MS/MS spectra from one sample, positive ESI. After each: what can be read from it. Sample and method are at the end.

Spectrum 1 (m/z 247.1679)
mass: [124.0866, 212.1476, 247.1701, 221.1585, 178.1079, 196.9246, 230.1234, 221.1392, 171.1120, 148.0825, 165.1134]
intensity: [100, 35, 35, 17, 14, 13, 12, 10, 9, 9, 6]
ann: ["C6H10N3+", null, null, null, "C8H12N5+", null, null, null, null, null, "C8H13N4+"]
Call: Ion formula probably C12H19N6+. The call may need more than this one scan. Estimated probability 0.67. Retention time: 7.6 min.

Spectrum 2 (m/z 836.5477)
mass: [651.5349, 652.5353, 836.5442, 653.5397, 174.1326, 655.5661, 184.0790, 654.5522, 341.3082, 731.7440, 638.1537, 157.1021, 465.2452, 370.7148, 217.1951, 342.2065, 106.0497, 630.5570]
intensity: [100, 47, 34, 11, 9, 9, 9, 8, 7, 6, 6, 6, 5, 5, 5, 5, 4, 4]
ann: [null, null, "C46H79NO10P+ precursor", null, null, "C43H75O4+", null, null, null, null, null, null, null, null, "C16H25+", "C21H28NO3+", "C3H8NO3+", null]
Call: Ion formula C46H79NO10P+; adduct and structure open. This scan alone may not settle the call. Estimated probability 0.92. Retention time: 8.0 min.

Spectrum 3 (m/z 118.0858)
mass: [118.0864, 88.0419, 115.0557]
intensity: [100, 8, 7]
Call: Ion formula probably C5H12NO2+. This scan alone may not settle the call. Retention time: 6.8 min.

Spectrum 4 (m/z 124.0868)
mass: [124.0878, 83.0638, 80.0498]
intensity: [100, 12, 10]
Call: Ion formula C6H10N3+; adduct and structure open. This scan alone may not settle the call. Retention time: 6.9 min.

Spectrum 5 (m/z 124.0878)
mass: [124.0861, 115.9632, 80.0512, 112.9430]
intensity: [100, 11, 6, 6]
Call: Ion formula probably C6H10N3+. This scan alone may not settle the call. Retention time: 7.8 min.

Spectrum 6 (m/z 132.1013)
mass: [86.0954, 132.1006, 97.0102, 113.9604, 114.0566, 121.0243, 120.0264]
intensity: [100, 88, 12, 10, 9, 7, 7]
ann: ["C5H12N+", "C6H14NO2+ precursor", null, null, null, null, null]
Call: C6H14NO2+; most likely C6H13NO2 as [M+H]+. No structure assigned. This scan alone may not settle the call. Estimated probability 0.91. Retention time: 7.0 min.
Structure candidates for C6H13NO2 [M+H]+, most likely first: Isoleucine, CCC(C)C(N)C(=O)O, p=0.11; Leucine, CC(C)CC(N)C(=O)O, p=0.04; not listed, p=0.85

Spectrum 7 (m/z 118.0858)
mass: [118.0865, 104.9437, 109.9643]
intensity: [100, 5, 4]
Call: Ion formula probably C5H12NO2+. This scan alone may not settle the call. Retention time: 6.8 min.

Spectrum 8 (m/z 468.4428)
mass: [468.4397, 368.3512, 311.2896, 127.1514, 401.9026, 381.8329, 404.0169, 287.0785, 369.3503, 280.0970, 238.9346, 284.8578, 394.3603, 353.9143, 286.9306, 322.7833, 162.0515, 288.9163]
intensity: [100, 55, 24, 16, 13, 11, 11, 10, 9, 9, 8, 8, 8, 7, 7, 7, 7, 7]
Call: Ion formula probably C29H58NO3+. This scan alone may not settle the call. Retention time: 6.6 min.

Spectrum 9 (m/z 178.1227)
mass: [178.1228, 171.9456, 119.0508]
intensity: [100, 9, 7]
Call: Ion formula probably C11H16NO+. This scan alone may not settle the call. Retention time: 8.2 min.

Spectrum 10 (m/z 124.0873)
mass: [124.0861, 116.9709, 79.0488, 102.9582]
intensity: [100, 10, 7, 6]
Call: Ion formula probably C6H10N3+. This scan alone may not settle the call. Retention time: 6.9 min.

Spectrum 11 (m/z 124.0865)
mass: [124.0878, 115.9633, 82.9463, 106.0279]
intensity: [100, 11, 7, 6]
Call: Ion formula probably C6H10N3+. Retention time: 6.8 min.

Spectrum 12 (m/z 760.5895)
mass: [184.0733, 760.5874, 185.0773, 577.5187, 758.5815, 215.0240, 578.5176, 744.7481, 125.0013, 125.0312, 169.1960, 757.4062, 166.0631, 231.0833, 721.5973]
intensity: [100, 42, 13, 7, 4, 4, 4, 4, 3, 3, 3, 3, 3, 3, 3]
ann: ["C5H15NO4P+", null, null, "C37H69O4+", null, null, null, null, null, null, null, null, null, null, null]
Call: Tentatively the lipid PC 34:1 (C42H82NO8P, [M+H]+). Estimated probability 0.54. Retention time: 6.9 min.

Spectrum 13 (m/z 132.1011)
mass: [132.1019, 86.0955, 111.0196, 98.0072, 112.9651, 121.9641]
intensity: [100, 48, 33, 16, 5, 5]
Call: C6H14NO2+; most likely C6H13NO2 as [M+H]+. No structure assigned. Retention time: 7.5 min.

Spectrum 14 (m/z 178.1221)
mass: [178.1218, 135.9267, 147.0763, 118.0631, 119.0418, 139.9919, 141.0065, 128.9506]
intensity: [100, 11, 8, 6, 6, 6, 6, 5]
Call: Ion formula probably C11H16NO+. This scan alone may not settle the call. Retention time: 6.6 min.

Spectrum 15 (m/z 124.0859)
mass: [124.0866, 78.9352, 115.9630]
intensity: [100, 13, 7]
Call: Ion formula C6H10N3+; adduct and structure open. This scan alone may not settle the call. Retention time: 6.9 min.

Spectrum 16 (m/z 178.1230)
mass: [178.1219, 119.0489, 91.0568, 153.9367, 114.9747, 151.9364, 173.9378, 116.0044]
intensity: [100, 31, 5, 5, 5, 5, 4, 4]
ann: ["C11H16NO+ precursor", "C8H7O+", null, null, null, null, null, null]
Call: Ion formula probably C11H16NO+. Estimated probability 0.82. Retention time: 7.1 min.

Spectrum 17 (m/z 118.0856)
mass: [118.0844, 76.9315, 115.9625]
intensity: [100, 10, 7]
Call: Ion formula probably C5H12NO2+. This scan alone may not settle the call. Retention time: 7.4 min.

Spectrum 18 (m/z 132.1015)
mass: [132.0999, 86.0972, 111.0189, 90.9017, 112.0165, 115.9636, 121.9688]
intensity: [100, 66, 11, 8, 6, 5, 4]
ann: ["C6H14NO2+ precursor", "C5H12N+", null, null, null, null, null]
Call: C6H14NO2+; most likely C6H13NO2 as [M+H]+. No structure assigned. This scan alone may not settle the call. Estimated probability 0.80. Retention time: 7.5 min.
Structure candidates for C6H13NO2 [M+H]+, most likely first: Isoleucine, CCC(C)C(N)C(=O)O, p=0.23; Leucine, CC(C)CC(N)C(=O)O, p=0.04; not listed, p=0.73

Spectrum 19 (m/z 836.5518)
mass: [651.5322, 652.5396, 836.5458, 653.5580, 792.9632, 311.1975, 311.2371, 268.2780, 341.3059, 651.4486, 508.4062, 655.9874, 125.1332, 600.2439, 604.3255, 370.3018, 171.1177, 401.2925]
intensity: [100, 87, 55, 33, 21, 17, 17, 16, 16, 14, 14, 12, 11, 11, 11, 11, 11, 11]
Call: No confident match or formula. Retention time: 7.4 min.

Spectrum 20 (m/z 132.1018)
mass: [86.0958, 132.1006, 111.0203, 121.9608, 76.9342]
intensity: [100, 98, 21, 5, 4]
ann: ["C5H12N+", "C6H14NO2+ precursor", null, null, null]
Call: [M+H]+ of C6H13NO2; a weak lead is Leucine, CC(C)CC(N)C(=O)O or something close to it. Estimated probability 0.63. Retention time: 6.9 min.
Structure candidates for C6H13NO2 [M+H]+, most likely first: Leucine, CC(C)CC(N)C(=O)O, p=0.63; Isoleucine, CCC(C)C(N)C(=O)O, p=0.06; not listed, p=0.31

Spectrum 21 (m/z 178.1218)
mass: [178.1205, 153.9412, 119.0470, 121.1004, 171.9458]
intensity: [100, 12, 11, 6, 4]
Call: Ion formula probably C11H16NO+. This scan alone may not settle the call. Retention time: 7.7 min.

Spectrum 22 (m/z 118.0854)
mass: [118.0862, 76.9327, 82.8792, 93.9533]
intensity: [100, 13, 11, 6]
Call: Ion formula probably C5H12NO2+. This scan alone may not settle the call. Retention time: 7.4 min.

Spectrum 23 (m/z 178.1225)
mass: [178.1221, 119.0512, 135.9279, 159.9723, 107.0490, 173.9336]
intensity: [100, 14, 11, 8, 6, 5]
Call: Ion formula probably C11H16NO+. Retention time: 7.2 min.

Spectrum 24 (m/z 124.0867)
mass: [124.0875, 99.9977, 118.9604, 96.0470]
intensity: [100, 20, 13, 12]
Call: Ion formula probably C6H10N3+. Retention time: 7.0 min.

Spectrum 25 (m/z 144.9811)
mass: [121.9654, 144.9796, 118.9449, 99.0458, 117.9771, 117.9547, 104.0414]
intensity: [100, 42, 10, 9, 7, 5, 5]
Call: Reads as inorganic or metal-containing ion. Estimated probability 0.80. Retention time: 7.5 min.

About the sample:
Acquired on: maXis
Run type: blank
Study: CalTech murine model autism study 1st set
Keywords: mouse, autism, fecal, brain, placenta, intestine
